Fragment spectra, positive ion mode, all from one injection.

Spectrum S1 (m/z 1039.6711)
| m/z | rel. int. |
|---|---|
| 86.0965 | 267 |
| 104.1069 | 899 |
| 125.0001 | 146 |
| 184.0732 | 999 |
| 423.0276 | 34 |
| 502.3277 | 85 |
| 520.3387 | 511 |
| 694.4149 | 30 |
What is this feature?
Ion formula probably C52H101N2O14P2+. Elutes at 6.6 min.
Peaks:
  502.3277 C26H49NO6P+
  184.0732 C5H15NO4P+
  125.0001 C2H6O4P+
  104.1069 C5H14NO+
  86.0965 C5H12N+

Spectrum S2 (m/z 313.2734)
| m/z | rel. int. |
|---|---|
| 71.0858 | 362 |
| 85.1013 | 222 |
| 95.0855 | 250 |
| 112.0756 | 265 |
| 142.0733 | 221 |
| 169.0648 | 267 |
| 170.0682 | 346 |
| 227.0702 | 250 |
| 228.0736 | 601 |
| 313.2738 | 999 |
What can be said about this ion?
Ion formula probably C19H37O3+. A better scan would help confirm this. Elutes at 6.5 min.

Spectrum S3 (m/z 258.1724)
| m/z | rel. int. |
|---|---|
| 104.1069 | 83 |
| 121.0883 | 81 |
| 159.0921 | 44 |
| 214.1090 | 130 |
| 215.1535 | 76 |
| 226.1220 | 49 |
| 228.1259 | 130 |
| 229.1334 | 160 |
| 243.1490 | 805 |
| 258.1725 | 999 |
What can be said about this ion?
Small ions: 159.0921 C10H11N2+. Elutes at 6.6 min.

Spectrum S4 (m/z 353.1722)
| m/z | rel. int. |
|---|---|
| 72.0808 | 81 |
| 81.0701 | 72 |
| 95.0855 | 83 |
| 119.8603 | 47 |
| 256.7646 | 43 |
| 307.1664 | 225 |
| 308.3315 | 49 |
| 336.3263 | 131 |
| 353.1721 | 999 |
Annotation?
Ion formula probably C20H26NaO4+. Elutes at 6.6 min.
Peaks:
  353.1721 C20H26NaO4+ precursor
  307.1664 C19H24NaO2+ loss of CH2O2
  95.0855 C7H11+
  81.0701 C6H9+

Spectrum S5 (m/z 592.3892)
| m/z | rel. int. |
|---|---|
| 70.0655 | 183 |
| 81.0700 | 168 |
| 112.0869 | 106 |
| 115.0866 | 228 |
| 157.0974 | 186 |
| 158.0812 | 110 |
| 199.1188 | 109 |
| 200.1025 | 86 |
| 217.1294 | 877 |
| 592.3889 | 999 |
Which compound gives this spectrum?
Likely formula C31H53N5O4S ([M+H]+, ion C31H54N5O4S+). Elutes at 6.6 min.
Peaks:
  592.3889 C31H54N5O4S+ precursor
  217.1294 C8H17N4O3+
  200.1025 C8H14N3O3+
  199.1188 C8H15N4O2+
  158.0812 C7H12NO3+
  157.0974 C7H13N2O2+
  115.0866 C5H11N2O+
  112.0869 C5H10N3+
  81.0700 C6H9+
  70.0655 C4H8N+
Chance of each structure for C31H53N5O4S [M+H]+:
  CC(=O)NC(CCCN=C(N)N)C(=O)NC(CSCC=C(C)CCC=C(C)CCC=C(C)CCC=C(C)C)C(=O)O (in silico) 0.18
  other 0.82

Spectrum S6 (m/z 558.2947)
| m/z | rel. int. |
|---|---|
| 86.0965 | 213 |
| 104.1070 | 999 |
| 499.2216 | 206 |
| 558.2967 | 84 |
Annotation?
A weak lead: LPC 18:2, C26H50NO7P, [M+K]+. Elutes at 6.6 min.
Peaks:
  558.2967 C26H50KNO7P+ precursor
  499.2216 C23H41KO7P+ loss of C3H9N
  104.1070 C5H14NO+
  86.0965 C5H12N+

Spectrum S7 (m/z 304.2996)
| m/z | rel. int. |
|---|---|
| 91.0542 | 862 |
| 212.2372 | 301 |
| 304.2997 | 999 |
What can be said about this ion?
[M]+ of C21H38N; a weak lead is Benzododecinium, CCCCCCCCCCCC[N+](C)(C)Cc1ccccc1 or something close to it. Likely class: Benzene and substituted derivatives. Elutes at 6.5 min.
Peaks:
  304.2997 C21H38N+ precursor
  212.2372 C14H30N+ loss of C7H8
  91.0542 C7H7+
Chance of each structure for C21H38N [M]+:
  Benzododecinium, CCCCCCCCCCCC[N+](C)(C)Cc1ccccc1 0.54
  other 0.46

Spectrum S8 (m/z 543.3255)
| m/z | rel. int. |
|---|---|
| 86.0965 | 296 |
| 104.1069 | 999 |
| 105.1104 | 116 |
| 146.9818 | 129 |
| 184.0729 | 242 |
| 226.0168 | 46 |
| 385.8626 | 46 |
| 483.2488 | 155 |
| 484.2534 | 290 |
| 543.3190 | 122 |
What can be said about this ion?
Likely the lipid LPC 18:2 (C26H50NO7P, [M+Na]+). What was isolated is the M+1 isotope of that ion. Elutes at 6.7 min.

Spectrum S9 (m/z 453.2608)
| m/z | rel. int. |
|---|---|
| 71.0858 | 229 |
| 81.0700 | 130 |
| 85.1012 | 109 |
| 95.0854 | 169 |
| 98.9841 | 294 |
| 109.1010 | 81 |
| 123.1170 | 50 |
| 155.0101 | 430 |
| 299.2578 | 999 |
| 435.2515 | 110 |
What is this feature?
Ion formula probably C21H42O8P+. Likely class: Glycerophospholipids. Elutes at 6.6 min.
Peaks:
  435.2515 C21H40O7P+ loss of H2O
  299.2578 C18H35O3+
  155.0101 C3H8O5P+
  123.1170 C9H15+
  109.1010 C8H13+
  98.9841 H4O4P+
  95.0854 C7H11+
  85.1012 C6H13+
  81.0700 C6H9+
  71.0858 C5H11+

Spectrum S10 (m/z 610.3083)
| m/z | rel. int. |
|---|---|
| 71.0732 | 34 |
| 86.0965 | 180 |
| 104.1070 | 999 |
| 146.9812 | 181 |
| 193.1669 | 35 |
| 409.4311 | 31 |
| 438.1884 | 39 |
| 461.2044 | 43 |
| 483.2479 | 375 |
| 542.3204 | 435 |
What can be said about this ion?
Small ions: 104.1070 C5H14NO+, 86.0965 C5H12N+. Commonly read as 104.1070 (choline), 86.0965 (leucine or isoleucine immonium), though other structures fit. Elutes at 6.6 min.

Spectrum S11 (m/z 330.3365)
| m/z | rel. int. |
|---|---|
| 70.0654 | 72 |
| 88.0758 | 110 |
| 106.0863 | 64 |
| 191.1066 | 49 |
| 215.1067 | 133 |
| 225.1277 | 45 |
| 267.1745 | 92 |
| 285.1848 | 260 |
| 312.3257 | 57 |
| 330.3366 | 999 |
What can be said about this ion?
Ion formula C20H44NO2+; adduct and structure open. Elutes at 6.6 min.

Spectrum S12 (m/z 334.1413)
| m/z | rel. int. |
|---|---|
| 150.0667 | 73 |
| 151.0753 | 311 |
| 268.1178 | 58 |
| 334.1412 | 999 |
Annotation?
[M+Na]+ of C19H21NO3; best candidate, uncertain: Piperettine, O=C(C=CC=CC=Cc1ccc2c(c1)OCO2)N1CCCCC1. Likely class: Benzodioxoles. Another ion of the same compound would help confirm this. Elutes at 6.5 min.
Peaks:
  334.1412 C19H21NNaO3+ precursor
  151.0753 C9H11O2+
  150.0667 C9H10O2+•

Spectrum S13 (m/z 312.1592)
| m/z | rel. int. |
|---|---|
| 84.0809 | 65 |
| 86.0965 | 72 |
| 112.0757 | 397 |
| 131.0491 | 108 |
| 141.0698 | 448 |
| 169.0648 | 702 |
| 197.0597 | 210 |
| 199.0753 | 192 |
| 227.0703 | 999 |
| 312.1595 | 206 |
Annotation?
[M+H]+ of C19H21NO3; a weak lead is Piperettine, O=C(C=CC=CC=Cc1ccc2c(c1)OCO2)N1CCCCC1 or something close to it. Likely class: Benzodioxoles. Elutes at 6.5 min.
Peaks:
  312.1595 C19H22NO3+ precursor
  227.0703 C14H11O3+ loss of C5H11N
  199.0753 C13H11O2+
  197.0597 C13H9O2+
  169.0648 C12H9O+
  141.0698 C11H9+
  131.0491 C9H7O+
  112.0757 C6H10NO+
  86.0965 C5H12N+
  84.0809 C5H10N+
Chance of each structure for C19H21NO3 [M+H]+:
  Piperettine, O=C(C=CC=CC=Cc1ccc2c(c1)OCO2)N1CCCCC1 0.41
  other 0.59

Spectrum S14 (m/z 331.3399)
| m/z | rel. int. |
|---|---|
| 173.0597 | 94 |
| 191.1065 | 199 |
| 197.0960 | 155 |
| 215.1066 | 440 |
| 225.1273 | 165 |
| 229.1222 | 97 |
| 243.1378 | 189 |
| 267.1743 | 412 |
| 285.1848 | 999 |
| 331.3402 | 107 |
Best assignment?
Ion formula probably C20H44NO2+. What was isolated is the M+1 isotope of that ion. Elutes at 6.6 min.

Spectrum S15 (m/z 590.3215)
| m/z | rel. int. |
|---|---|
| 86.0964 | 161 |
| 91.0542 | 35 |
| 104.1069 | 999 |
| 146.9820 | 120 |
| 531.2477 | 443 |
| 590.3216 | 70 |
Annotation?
Likely the lipid LPC 22:6 (C30H50NO7P, [M+Na]+). Elutes at 6.6 min.
Peaks:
  590.3216 C30H50NNaO7P+ precursor
  531.2477 C27H41NaO7P+ loss of C3H9N
  146.9820 C2H5NaO4P+
  104.1069 C5H14NO+
  86.0964 C5H12N+

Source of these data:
The study covers: Homo sapiens, Solanum lycopersicum
Acquired on: Q Exactive
Study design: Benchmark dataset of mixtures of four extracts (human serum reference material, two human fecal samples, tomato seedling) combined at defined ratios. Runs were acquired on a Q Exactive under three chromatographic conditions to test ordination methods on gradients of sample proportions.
This injection: material: mixture of extracts; group: mixture percent fecal 1_fecal 2_tomato_serum: 0_50_0_50; method: C18-polar chromatography, positive mode, Q Exactive; extract: 70/30 methanol/water, SPE
Project: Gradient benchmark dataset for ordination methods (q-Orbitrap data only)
